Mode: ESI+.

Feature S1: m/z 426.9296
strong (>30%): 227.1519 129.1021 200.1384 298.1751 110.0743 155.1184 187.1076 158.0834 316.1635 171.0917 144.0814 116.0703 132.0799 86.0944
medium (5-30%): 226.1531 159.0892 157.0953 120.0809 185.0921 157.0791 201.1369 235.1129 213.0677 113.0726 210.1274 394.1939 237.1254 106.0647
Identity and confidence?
Fragments with one fitting formula: 144.0814 C10H10N+, 116.0703 C5H10NO2+, 113.0726 C5H9N2O+. No formula scored well. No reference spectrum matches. Retention 4.3 min.

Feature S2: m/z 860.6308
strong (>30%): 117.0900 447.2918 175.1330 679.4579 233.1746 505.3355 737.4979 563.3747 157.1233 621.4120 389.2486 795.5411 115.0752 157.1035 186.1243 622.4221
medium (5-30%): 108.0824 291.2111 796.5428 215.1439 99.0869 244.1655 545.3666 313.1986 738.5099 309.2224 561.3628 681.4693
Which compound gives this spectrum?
Fragments with one fitting formula: 108.0824 C7H10N+. No formula scored well. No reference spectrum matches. Retention 10.4 min.

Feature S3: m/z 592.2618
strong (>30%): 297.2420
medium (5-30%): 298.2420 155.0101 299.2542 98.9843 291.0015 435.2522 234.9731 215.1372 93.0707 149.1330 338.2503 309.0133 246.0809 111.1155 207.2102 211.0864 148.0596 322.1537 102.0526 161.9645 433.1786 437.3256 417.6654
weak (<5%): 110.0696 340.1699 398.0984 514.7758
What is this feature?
Fragments with one fitting formula: 111.1155 C8H15+, 93.0707 C7H9+. No formula scored well. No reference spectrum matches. Retention 5.5 min.

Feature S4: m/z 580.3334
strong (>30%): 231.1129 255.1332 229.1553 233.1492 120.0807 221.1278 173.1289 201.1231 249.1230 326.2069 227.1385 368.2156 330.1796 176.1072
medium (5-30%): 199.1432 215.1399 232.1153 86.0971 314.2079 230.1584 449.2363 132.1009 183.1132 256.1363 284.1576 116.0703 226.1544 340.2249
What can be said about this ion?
Fragments with one fitting formula: 116.0703 C5H10NO2+, 86.0971 C5H12N+. No formula scored well. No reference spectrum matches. Retention 3.8 min.

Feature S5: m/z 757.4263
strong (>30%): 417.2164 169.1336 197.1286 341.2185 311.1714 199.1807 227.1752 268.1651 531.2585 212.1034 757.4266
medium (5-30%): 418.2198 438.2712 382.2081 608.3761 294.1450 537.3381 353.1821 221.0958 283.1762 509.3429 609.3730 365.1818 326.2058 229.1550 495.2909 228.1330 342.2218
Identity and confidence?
No formula scored well. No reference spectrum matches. Retention 3.6 min.

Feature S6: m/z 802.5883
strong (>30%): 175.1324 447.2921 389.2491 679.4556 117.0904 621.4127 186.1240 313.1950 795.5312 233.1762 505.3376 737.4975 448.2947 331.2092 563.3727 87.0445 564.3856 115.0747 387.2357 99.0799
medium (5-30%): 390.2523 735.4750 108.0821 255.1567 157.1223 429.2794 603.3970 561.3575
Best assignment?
Fragments with one fitting formula: 108.0821 C7H10N+, 87.0445 C4H7O2+. No formula scored well. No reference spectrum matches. Retention 9.9 min.

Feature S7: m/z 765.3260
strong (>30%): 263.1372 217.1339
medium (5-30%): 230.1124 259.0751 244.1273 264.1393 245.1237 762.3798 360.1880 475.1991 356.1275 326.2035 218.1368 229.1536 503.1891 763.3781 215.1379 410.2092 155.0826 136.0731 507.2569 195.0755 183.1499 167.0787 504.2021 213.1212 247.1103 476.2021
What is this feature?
No formula scored well. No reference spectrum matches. Retention 4.2 min.

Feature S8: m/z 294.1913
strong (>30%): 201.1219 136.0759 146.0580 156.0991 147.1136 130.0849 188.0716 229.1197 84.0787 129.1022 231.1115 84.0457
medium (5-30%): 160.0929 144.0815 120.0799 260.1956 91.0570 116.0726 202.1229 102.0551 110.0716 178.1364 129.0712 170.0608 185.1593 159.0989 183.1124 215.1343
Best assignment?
Fragments with one fitting formula: 116.0726 C5H10NO2+, 102.0551 C4H8NO2+, 84.0457 C4H6NO+. No formula scored well. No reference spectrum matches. Retention 2.2 min.

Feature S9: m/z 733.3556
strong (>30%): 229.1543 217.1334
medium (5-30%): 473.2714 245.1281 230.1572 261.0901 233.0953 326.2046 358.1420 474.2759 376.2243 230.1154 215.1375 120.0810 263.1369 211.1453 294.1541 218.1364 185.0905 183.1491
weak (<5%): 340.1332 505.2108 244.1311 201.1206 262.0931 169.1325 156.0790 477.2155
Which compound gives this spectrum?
Likely formula C38H48N6O9 ([M+H]+, ion C38H49N6O9+). A better scan would help confirm this. (p = 0.85). Retention 4.1 min.
Peak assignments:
  120.0810 C8H10N+
  183.1491 C10H19N2O+
  211.1453 C11H19N2O2+
  217.1334 C13H17N2O+
  229.1543 C11H21N2O3+
  233.0953 C17H13O+
  245.1281 C14H17N2O2+
  505.2108 C27H29N4O6+

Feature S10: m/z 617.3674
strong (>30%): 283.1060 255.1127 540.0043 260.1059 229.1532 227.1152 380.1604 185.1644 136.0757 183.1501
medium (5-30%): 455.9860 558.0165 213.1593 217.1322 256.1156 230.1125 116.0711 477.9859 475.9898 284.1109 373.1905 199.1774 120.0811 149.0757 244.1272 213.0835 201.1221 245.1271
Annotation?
Likely formula C28H52N6O7S ([M+H]+, ion C28H53N6O7S+). A better scan would help confirm this. (p = 0.90). Retention 4.1 min.
Peak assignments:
  116.0711 C5H10NO2+
  120.0811 C8H10N+
  136.0757 C8H10NO+
  149.0757 C5H13N2OS+
  183.1501 C10H19N2O+
  185.1644 C10H21N2O+
  213.0835 C4H13N4O6+
  213.1593 C11H21N2O2+
  229.1532 C11H21N2O3+
  230.1125 C9H16N3O4+
  380.1604 C13H26N5O6S+

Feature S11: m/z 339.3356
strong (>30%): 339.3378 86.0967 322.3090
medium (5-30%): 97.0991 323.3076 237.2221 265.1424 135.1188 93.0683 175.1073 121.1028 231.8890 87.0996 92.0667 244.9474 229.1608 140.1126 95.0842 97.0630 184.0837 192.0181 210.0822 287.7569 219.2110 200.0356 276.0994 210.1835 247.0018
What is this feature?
Likely formula C21H42N2O ([M+H]+, ion C21H43N2O+). Retention 6.2 min.

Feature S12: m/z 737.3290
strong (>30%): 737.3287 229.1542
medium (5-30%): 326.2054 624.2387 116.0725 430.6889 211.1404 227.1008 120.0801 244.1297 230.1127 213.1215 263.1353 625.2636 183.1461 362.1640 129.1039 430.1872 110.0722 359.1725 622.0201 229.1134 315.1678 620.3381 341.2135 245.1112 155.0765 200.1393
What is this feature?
Likely formula C35H50N6O8S ([M+Na]+, ion C35H50N6NaO8S+). Another ion of the same compound would help confirm this. (p = 0.75). Retention 4.5 min.
Peak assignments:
  110.0722 C5H8N3+
  116.0725 C5H10NO2+
  129.1039 C6H13N2O+
  183.1461 C8H20N2NaO+
  737.3287 C35H50N6NaO8S+ (precursor)

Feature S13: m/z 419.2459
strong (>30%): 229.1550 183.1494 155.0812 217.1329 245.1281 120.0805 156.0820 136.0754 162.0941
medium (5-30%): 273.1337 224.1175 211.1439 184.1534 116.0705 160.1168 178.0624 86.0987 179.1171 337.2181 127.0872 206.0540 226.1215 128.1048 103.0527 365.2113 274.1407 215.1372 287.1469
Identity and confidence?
Precursor loses 3 H2O to 365.2113. Fragments with one fitting formula: 116.0705 C5H10NO2+. No formula scored well. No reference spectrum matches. Retention 4.2 min.

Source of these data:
Source given for the study: environmental samples
MS platform: maXis
Preparation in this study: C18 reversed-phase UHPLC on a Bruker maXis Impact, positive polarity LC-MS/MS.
Setting: cave
Material: bacterial isolate
Project: Cave Bacteria Metabolic Profiling
Repository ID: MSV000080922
